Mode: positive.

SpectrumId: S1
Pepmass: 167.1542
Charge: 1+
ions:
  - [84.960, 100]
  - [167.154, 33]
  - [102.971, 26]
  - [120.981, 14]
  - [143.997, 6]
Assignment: Reads as inorganic or metal-containing ion. This scan alone may not settle the call. Confidence 0.78. Retention 0.5 min.

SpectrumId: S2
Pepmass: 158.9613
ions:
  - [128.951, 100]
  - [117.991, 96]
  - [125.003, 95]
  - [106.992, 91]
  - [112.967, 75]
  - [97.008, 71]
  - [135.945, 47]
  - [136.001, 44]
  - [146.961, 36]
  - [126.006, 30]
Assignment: Likely iron adduct ion: FeC3H5NO3+. Confidence 0.97. Retention 0.5 min.

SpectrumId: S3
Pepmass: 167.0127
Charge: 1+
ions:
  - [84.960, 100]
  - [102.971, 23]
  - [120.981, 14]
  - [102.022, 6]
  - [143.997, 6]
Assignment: Reads as inorganic or metal-containing ion. Confidence 0.80. Retention 0.5 min.

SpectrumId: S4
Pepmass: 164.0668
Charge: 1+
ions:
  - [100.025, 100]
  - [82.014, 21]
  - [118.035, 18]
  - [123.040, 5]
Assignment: Likely magnesium adduct ion: MgC6H10N3O+. Confidence 0.56. Retention 0.5 min.

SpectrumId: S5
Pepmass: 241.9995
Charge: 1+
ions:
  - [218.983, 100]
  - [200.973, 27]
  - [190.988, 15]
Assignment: Reads as inorganic or metal-containing ion. Confidence 0.80. Retention 0.5 min.

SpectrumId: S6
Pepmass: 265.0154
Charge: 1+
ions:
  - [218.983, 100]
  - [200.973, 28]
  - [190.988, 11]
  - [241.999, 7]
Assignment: Reads as metal adduct ion. Confidence 0.66. Retention 0.6 min.

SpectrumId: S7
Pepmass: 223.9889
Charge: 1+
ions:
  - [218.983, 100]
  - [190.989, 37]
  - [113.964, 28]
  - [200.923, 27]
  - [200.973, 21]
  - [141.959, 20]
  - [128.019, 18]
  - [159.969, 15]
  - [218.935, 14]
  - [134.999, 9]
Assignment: Reads as inorganic or metal-containing ion. Confidence 0.80. Retention 0.6 min.

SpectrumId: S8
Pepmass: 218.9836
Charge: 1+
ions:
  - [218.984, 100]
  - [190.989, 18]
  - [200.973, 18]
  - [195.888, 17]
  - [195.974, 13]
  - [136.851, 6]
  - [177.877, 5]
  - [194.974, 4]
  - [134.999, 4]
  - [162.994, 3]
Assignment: Reads as inorganic or metal-containing ion. Confidence 0.80. Retention 0.6 min.

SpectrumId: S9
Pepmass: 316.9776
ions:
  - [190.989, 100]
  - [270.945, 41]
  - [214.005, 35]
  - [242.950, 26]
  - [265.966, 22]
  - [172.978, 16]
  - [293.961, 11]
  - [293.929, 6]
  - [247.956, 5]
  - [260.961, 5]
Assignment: Reads as inorganic or metal-containing ion. Confidence 0.80. Retention 0.6 min.

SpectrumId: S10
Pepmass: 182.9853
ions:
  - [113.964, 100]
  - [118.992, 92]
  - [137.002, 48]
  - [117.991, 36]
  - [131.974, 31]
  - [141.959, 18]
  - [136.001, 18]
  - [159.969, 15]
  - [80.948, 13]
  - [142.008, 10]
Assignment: Reads as inorganic or metal-containing ion. This scan alone may not settle the call. Confidence 0.76. Retention 0.6 min.

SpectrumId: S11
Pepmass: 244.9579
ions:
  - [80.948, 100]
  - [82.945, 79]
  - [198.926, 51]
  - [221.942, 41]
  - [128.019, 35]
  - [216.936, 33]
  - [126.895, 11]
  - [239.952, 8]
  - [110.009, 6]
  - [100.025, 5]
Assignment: Reads as inorganic or metal-containing ion. Confidence 0.80. Retention 0.6 min.

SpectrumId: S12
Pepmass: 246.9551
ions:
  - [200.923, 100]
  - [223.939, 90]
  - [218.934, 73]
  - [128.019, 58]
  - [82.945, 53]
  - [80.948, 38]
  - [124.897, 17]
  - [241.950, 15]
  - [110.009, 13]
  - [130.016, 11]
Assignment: Reads as inorganic or metal-containing ion. Confidence 0.80. Retention 0.6 min.

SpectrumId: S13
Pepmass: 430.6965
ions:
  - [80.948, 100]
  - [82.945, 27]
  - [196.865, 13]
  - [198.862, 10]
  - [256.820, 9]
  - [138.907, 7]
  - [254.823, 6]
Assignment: Reads as inorganic or metal-containing ion. Confidence 0.80. Retention 0.6 min.

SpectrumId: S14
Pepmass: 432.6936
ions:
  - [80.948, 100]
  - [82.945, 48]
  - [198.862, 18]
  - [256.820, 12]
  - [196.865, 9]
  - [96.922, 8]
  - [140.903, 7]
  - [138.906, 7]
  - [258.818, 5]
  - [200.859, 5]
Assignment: Reads as inorganic or metal-containing ion. Confidence 0.80. Retention 0.7 min.

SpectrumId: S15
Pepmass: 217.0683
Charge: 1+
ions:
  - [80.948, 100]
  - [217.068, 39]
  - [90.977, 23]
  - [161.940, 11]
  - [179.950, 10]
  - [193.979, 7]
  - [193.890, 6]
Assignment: Reads as inorganic or metal-containing ion. Confidence 0.80. Retention 0.7 min.

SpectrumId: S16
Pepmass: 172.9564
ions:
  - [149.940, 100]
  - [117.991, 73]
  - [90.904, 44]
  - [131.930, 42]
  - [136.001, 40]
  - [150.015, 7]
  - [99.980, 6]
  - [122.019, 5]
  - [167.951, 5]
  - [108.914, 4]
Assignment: Reads as inorganic or metal-containing ion. Confidence 0.80. Retention 0.7 min.

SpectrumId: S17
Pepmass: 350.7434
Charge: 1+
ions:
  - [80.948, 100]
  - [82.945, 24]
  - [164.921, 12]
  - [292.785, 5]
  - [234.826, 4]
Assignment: Reads as inorganic or metal-containing ion. Confidence 0.80. Retention 0.7 min.

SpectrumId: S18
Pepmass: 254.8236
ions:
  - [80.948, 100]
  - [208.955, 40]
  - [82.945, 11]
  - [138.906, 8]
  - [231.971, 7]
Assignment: Reads as inorganic or metal-containing ion. Confidence 0.80. Retention 0.7 min.

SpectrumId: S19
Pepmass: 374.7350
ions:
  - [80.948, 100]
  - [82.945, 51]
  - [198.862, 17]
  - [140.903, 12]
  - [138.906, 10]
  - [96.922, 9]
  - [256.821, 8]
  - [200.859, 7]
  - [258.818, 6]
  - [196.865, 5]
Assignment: Reads as inorganic or metal-containing ion. Confidence 0.80. Retention 0.8 min.

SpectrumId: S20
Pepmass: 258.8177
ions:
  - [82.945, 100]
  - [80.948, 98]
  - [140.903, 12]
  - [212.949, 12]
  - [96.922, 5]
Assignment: Reads as inorganic or metal-containing ion. Confidence 0.80. Retention 0.8 min.

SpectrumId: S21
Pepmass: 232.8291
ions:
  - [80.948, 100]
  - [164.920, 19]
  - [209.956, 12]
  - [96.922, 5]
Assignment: Reads as inorganic or metal-containing ion. This scan alone may not settle the call. Confidence 0.78. Retention 0.8 min.

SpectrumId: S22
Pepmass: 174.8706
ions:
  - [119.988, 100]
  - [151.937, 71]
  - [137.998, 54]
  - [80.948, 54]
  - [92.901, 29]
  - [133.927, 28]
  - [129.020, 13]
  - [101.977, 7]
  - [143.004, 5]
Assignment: Reads as inorganic or metal-containing ion. This scan alone may not settle the call. Confidence 0.78. Retention 0.8 min.

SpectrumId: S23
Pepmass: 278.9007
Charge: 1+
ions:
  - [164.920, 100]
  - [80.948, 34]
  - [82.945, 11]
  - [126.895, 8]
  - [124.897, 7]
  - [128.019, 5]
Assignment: Reads as inorganic or metal-containing ion. Confidence 0.80. Retention 0.8 min.

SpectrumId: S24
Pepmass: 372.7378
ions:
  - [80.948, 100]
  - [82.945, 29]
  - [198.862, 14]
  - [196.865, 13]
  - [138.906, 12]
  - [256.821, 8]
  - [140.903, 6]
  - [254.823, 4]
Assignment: Reads as inorganic or metal-containing ion. Confidence 0.80. Retention 0.9 min.

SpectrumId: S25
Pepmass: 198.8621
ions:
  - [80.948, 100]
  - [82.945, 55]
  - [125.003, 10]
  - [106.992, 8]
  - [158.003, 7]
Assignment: Reads as inorganic or metal-containing ion. This scan alone may not settle the call. Confidence 0.78. Retention 0.9 min.

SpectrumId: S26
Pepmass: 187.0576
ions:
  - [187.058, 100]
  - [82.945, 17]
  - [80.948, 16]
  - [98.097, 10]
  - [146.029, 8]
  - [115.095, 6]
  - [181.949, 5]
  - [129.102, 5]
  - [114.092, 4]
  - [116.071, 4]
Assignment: Not annotated. Retention 0.9 min.

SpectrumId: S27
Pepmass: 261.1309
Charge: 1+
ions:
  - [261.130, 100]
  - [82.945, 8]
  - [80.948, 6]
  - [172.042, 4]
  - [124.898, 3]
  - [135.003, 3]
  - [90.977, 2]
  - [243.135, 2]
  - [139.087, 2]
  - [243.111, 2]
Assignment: Fragments with one fitting formula: 139.087 C7H11N2O+. Retention 0.9 min.

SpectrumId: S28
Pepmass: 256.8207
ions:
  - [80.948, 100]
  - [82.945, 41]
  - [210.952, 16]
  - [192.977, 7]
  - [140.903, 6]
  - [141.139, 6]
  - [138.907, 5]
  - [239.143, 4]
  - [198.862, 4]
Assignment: Reads as inorganic or metal-containing ion. Confidence 0.80. Retention 0.9 min.

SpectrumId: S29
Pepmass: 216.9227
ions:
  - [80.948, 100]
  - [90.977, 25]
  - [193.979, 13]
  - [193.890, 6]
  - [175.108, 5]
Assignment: Reads as inorganic or metal-containing ion. Confidence 0.80. Retention 0.9 min.

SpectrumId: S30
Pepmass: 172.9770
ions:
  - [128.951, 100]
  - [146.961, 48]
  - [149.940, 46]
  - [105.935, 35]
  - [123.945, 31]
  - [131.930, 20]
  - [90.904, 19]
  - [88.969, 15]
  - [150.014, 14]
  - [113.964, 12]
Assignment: Reads as inorganic or metal-containing ion. Confidence 0.80. Retention 0.9 min.

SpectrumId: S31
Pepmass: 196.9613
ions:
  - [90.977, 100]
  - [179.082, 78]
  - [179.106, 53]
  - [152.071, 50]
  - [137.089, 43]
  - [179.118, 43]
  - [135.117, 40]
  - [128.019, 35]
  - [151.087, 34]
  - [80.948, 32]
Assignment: Reads as inorganic or metal-containing ion. This scan alone may not settle the call. Confidence 0.78. Retention 0.9 min.

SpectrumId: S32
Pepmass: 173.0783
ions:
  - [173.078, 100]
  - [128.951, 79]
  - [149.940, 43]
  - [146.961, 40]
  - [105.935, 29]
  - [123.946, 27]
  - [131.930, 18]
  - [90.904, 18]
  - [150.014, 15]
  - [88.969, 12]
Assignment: Tentative composition C6H14NaO4+. This scan alone may not settle the call. Some main peaks are unassigned, so the spectrum may be mixed. Retention 0.9 min.

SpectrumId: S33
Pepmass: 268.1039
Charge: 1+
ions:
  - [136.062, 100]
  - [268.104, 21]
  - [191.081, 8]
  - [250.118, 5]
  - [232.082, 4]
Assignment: [M+H]+ of C10H13N5O4, probably Adenosine, Nc1ncnc2c1ncn2C1OC(CO)C(O)C1O. Confidence 0.77. Retention 1.0 min.
Peak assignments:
  268.104 C10H14N5O4+ (precursor)
  232.082 C10H10N5O2+ loss of 2 H2O
  136.062 C5H6N5+ protonated adenine
Chance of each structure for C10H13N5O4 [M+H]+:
  Adenosine, Nc1ncnc2c1ncn2C1OC(CO)C(O)C1O: 0.77
  something else: 0.23

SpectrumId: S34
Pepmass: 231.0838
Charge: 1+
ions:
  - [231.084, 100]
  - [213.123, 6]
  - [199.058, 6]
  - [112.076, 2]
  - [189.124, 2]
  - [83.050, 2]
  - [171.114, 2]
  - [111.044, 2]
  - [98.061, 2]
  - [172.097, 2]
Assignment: Precursor loses CH4O to 199.058. Fragments with one fitting formula: 112.076 C6H10NO+, 98.061 C5H8NO+. Retention 1.0 min.

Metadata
Source given for the study: environmental samples
Instrument: Q Exactive
Preparation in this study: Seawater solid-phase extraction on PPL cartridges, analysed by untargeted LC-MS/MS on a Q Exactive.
Material: coastal sea water DOM
Extract: PPL solid-phase extraction
Dataset: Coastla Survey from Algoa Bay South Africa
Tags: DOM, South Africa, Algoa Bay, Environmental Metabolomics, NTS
